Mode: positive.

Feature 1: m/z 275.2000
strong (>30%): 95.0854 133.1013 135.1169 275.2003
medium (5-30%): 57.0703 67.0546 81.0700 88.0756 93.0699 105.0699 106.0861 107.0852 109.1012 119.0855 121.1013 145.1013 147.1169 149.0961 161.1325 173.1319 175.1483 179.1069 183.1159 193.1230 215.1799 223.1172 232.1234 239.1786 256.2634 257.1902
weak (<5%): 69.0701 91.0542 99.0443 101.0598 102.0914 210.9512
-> Losses from the precursor: H2O to 257.1902, 2 H2O to 239.1786, C2H4O2 to 215.1799. Fragments with one fitting formula: 173.1319 C13H17+, 161.1325 C12H17+, 149.0961 C10H13O+, 147.1169 C11H15+, 145.1013 C11H13+, 135.1169 C10H15+, 133.1013 C10H13+, 121.1013 C9H13+, 119.0855 C9H11+, 109.1012 C8H13+, 107.0852 C8H11+, 105.0699 C8H9+, 101.0598 C5H9O2+, 99.0443 C5H7O2+, 95.0854 C7H11+, 93.0699 C7H9+, 91.0542 C7H7+, 81.0700 C6H9+, 69.0701 C5H9+, 67.0546 C5H7+, 57.0703 C4H9+. Observed at 309 s.

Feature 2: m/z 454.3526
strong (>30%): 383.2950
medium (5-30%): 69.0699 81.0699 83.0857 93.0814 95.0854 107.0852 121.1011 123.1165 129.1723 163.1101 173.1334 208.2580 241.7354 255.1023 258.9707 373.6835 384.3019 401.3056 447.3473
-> C26H48NO5+; most likely C26H44O5 as [M+NH4]+. No structure assigned. Class: Steroids and steroid derivatives. Observed at 335 s.
Structure candidates for C26H44O5 [M+NH4]+, most likely first: CCC1C(O)C2C(CC(O)C3(C)C(C(C)CCC(=O)O)CCC23)C2(C)CCC(O)CC12 13% | CCC1C(O)C2C(CCC3(C)C2CC(O)C3C(C)CCC(=O)O)C2(C)CCC(O)CC12 13% | CCOC(=O)CCC(C)C1CCC2C3C(O)CC4CC(O)CCC4(C)C3CC(O)C12C 8% | CC(CC(C)C1CCC2C3C(O)C(C)C4CC(O)CCC4(C)C3CC(O)C12C)C(=O)O 6% | CCC1C(O)C2C3CCC(C(C)CC(C)C(=O)O)C3C(O)CC2C2(C)CCC(O)CC12 4% | not listed 56%
Peak formulas, by exact mass: 401.3056 C26H41O3+ (loss of 2 H2O + NH3) | 383.2950 C26H39O2+ (loss of H9NO3) | 173.1334 C13H17+ | 123.1165 C9H15+ | 121.1011 C9H13+ | 107.0852 C8H11+ | 95.0854 C7H11+ | 83.0857 C6H11+ | 81.0699 C6H9+ | 69.0699 C5H9+

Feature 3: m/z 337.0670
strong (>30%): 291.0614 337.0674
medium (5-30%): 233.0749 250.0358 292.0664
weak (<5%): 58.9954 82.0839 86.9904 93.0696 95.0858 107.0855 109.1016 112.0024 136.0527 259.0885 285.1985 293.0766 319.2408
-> Losses from the precursor: CH2O2 to 291.0614. Formula candidates: C15H17N2O3S2+ (73% of fragment height). If right, neutral C15H16N2O3S2, [M+H]+. Assuming C15H17N2O3S2+: fragments: 293.0766 C14H17N2OS2+, 291.0614 C14H15N2OS2+, 250.0358 C12H12NOS2+, 233.0749 C12H13N2OS+, 107.0855 C8H11+, 95.0858 C7H11+, 58.9954 C2H3S+. Observed at 314 s.

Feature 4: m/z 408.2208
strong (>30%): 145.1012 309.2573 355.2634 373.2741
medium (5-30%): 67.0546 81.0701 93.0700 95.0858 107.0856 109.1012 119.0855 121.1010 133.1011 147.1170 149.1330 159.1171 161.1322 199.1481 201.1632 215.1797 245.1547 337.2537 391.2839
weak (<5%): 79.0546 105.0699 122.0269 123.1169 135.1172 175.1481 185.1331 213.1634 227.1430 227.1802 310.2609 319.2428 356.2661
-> Fragments with one fitting formula: 161.1322 C12H17+, 159.1171 C12H15+, 149.1330 C11H17+, 147.1170 C11H15+, 145.1012 C11H13+, 133.1011 C10H13+, 121.1010 C9H13+, 119.0855 C9H11+, 109.1012 C8H13+, 107.0856 C8H11+, 95.0858 C7H11+, 93.0700 C7H9+, 81.0701 C6H9+, 67.0546 C5H7+. Observed at 322 s.

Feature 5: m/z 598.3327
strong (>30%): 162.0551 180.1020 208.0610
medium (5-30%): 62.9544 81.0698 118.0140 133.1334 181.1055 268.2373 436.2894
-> Fragments with one fitting formula: 133.1334 C6H17N2O+, 81.0698 C6H9+. Formula candidates: C29H48N3O10+ (94% of fragment height). Observed at 314 s.

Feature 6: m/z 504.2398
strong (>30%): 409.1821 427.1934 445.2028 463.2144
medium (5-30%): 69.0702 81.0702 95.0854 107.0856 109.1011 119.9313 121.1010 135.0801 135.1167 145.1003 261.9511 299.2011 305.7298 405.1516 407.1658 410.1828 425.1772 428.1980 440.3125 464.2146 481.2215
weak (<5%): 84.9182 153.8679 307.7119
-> Fragments with one fitting formula: 135.1167 C10H15+, 121.1010 C9H13+, 109.1011 C8H13+, 107.0856 C8H11+, 95.0854 C7H11+, 81.0702 C6H9+, 69.0702 C5H9+. Formula candidates: C18H38N3O13+ (75% of fragment height). Observed at 296 s.

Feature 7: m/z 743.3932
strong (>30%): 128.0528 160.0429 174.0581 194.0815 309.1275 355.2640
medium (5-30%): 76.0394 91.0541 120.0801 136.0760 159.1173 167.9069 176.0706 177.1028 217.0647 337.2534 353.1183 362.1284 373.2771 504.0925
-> Fragments with one fitting formula: 159.1173 C12H15+, 136.0760 C8H10NO+, 91.0541 C7H7+, 76.0394 C2H6NO2+. Observed at 330 s.

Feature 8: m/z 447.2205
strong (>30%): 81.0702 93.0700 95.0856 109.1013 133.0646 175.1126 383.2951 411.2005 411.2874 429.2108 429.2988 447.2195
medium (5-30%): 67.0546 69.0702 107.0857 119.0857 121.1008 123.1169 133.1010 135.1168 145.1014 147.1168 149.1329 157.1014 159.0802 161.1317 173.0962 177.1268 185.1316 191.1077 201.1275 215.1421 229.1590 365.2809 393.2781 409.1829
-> Losses from the precursor: H2O to 429.2108, 2 H2O to 411.2005. Fragments with one fitting formula: 157.1014 C12H13+, 149.1329 C11H17+, 147.1168 C11H15+, 145.1014 C11H13+, 135.1168 C10H15+, 133.1010 C10H13+, 123.1169 C9H15+, 121.1008 C9H13+, 119.0857 C9H11+, 109.1013 C8H13+, 107.0857 C8H11+, 95.0856 C7H11+, 93.0700 C7H9+, 81.0702 C6H9+, 69.0702 C5H9+, 67.0546 C5H7+. Observed at 309 s.

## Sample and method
Organism: Rattus norvegicus
Instrument: maXis
Run details: method: C18 reverse-phase LC-MS/MS, positive polarity; material: feces
Study: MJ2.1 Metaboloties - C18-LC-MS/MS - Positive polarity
Tags: MJ2.1 metabolites
